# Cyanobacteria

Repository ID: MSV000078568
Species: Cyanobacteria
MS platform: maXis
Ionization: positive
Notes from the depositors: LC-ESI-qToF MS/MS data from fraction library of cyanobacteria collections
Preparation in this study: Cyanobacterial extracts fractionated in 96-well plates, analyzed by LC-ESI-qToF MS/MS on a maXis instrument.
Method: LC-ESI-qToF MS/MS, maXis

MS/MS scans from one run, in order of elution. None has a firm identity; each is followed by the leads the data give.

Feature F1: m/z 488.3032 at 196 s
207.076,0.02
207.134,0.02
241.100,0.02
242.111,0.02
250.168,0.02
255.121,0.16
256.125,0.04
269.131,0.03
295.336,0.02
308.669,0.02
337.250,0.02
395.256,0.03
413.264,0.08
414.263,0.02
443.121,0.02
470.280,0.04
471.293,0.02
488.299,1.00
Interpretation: Tentative composition C26H43NNaO6+. This scan alone may not settle the call.
Peak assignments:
  m/z 488.299 C26H43NNaO6+ (precursor)
  m/z 413.264 C24H38NaO4+ (loss of C2H5NO2)
  m/z 207.134 C11H20NaO2+

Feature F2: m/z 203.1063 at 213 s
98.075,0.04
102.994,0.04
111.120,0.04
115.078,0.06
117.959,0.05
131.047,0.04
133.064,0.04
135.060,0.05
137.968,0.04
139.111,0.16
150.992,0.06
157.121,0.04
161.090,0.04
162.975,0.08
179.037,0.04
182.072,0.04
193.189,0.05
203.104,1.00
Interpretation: Tentative composition C11H16NaO2+. This ion alone may not settle the call.

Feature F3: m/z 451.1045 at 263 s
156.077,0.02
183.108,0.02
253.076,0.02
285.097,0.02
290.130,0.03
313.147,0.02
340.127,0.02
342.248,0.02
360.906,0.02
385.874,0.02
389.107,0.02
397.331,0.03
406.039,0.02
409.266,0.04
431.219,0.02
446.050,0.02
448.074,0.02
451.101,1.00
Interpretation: Tentative composition C22H20NaO9+. This ion alone may not settle the call.

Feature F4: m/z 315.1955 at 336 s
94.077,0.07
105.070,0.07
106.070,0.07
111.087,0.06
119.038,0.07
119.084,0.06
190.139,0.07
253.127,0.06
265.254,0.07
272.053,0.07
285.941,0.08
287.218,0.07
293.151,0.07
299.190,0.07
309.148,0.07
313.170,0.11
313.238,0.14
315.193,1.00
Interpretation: Tentative composition C20H27O3+. This scan alone may not settle the call.

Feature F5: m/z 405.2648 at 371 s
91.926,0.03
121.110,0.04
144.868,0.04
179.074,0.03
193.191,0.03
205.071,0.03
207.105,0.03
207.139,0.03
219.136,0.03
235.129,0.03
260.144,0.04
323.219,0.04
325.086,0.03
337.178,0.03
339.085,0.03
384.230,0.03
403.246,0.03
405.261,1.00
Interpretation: Tentative composition C24H37O5+. This scan alone may not settle the call.

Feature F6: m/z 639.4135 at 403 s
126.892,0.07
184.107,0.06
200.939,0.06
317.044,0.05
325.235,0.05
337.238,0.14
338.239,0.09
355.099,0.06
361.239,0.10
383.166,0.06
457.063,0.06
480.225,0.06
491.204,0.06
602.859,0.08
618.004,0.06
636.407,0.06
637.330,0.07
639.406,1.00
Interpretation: Tentative composition C33H60NaO10+. This ion alone may not settle the call.

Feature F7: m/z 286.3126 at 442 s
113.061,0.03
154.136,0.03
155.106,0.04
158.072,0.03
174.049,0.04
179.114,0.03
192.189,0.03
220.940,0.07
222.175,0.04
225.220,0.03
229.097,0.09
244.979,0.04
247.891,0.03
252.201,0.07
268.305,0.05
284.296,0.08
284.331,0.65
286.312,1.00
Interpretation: Tentative composition C18H40NO+. This scan alone may not settle the call.

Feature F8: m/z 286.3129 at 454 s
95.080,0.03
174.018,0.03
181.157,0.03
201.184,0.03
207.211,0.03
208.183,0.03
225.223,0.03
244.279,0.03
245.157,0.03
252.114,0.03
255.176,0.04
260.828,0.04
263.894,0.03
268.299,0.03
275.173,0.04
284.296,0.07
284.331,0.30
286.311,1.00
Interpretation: Tentative composition C18H40NO+. This scan alone may not settle the call.

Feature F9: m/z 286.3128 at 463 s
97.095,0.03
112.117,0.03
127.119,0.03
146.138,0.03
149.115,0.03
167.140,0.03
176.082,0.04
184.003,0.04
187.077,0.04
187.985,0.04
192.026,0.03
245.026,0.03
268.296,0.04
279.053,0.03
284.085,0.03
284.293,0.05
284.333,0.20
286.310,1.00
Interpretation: Composition C18H40NO+; not identified further. This scan alone may not settle the call.

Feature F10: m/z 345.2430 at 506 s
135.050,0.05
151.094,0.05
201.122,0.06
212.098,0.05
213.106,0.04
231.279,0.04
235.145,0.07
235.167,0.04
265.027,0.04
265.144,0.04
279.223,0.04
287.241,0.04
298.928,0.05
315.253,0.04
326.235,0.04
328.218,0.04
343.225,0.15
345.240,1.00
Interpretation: Tentative composition C20H34NaO3+. This ion alone may not settle the call.

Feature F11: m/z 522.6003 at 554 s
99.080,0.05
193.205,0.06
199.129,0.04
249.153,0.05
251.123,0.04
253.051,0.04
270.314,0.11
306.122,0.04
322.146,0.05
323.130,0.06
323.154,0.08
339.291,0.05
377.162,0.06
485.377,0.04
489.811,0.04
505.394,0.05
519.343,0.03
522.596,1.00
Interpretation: Tentative composition C36H76N+. This scan alone may not settle the call.

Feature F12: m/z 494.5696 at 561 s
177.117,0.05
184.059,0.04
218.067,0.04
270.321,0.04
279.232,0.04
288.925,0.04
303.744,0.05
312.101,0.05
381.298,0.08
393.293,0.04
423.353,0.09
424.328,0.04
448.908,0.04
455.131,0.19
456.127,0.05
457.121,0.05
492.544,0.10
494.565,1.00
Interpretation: Tentative composition C34H72N+. This scan alone may not settle the call.

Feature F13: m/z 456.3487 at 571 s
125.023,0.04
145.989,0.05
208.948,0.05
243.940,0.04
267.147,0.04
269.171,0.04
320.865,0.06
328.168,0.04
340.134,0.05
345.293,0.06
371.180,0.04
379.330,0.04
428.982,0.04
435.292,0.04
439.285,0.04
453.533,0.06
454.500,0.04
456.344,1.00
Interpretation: Tentative composition C27H47NNaO3+. This ion alone may not settle the call.

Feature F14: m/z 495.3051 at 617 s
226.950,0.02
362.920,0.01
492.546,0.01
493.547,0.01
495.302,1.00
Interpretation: Composition C29H45NaO3P+; not identified further. This ion alone may not settle the call.

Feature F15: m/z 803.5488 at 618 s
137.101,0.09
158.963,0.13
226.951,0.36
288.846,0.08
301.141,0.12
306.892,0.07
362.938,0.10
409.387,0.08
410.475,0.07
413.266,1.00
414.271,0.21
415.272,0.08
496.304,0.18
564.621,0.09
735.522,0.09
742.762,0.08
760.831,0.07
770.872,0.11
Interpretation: Tentative composition C48H76NaO8+.
Peak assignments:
  m/z 409.387 C30H49+

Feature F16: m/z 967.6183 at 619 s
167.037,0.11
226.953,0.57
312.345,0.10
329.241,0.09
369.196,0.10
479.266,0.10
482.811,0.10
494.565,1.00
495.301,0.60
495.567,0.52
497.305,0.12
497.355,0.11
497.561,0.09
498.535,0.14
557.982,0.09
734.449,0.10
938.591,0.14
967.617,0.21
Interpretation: Composition C58H90NaO6P2+; not identified further. This ion alone may not settle the call. Some main peaks are unassigned, so the spectrum may be mixed.

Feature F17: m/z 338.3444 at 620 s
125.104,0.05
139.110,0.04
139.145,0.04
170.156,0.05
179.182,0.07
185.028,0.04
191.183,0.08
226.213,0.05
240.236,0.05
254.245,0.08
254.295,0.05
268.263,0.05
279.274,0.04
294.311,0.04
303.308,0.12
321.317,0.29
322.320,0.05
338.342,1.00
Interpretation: Tentatively the lipid FA 22:1 amide (C22H43NO, [M+H]+).
Peak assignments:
  m/z 338.342 C22H44NO+ (precursor)
  m/z 321.317 C22H41O+ (loss of NH3)
  m/z 303.308 C22H39+ (loss of H2O + NH3)
  m/z 268.263 C17H34NO+ (loss of C5H10)
  m/z 254.245 C16H32NO+ (loss of C6H12)
  m/z 139.110 C9H15O+

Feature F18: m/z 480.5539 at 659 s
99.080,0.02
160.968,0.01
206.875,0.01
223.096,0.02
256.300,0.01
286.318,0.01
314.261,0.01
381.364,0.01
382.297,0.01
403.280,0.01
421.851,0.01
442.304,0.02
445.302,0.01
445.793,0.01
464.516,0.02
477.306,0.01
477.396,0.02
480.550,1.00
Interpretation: Tentative composition C33H70N+. This scan alone may not settle the call.

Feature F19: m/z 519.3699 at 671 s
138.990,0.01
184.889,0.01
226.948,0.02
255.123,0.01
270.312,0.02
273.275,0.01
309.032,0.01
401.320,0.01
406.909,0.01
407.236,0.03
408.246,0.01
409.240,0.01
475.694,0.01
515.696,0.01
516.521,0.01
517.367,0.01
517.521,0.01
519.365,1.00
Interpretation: Tentative composition C29H52NaO6+. This scan alone may not settle the call.

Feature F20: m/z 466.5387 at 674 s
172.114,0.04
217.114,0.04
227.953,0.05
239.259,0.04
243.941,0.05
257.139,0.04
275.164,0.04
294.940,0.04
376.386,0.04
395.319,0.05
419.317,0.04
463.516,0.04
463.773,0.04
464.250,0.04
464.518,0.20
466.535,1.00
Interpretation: Tentative composition C32H68N+. This scan alone may not settle the call.

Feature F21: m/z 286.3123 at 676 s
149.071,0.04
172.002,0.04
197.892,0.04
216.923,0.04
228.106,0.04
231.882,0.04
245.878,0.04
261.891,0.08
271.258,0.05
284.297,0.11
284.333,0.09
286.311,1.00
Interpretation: Tentative composition C18H40NO+. This scan alone may not settle the call.

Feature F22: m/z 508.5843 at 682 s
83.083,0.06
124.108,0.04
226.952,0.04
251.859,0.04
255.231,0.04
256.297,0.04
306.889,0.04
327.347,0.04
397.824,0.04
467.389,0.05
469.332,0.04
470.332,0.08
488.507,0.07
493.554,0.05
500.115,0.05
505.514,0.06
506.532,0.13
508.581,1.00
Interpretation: Tentative composition C35H74N+. This scan alone may not settle the call.

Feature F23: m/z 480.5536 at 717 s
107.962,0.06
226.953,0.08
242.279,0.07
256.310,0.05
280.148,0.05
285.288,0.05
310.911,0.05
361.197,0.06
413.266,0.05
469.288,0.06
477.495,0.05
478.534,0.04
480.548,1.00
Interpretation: Tentative composition C33H70N+. This scan alone may not settle the call.

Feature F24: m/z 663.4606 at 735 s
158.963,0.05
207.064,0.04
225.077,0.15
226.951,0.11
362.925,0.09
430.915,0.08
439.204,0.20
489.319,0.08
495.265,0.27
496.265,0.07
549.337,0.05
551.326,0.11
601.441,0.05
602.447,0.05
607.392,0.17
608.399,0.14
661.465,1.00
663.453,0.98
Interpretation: Tentative composition C42H64O4P+. This scan alone may not settle the call.

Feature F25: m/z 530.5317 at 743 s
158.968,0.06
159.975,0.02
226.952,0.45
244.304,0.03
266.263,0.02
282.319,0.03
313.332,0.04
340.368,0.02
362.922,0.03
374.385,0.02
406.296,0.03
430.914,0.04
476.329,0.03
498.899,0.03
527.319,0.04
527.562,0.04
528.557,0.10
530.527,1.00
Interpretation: Tentative composition C34H69NNaO+. This ion alone may not settle the call.

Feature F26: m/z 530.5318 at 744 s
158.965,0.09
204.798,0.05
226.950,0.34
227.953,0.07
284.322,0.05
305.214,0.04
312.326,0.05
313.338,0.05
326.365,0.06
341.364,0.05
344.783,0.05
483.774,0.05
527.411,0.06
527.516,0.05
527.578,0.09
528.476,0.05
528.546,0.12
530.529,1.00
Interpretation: Tentative composition C34H69NNaO+. This ion alone may not settle the call.

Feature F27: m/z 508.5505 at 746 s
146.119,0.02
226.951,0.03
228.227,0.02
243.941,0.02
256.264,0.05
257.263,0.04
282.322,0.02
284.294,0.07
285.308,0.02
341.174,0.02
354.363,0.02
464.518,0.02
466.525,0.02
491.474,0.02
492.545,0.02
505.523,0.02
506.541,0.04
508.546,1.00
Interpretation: Tentative composition C34H70NO+. This scan alone may not settle the call.
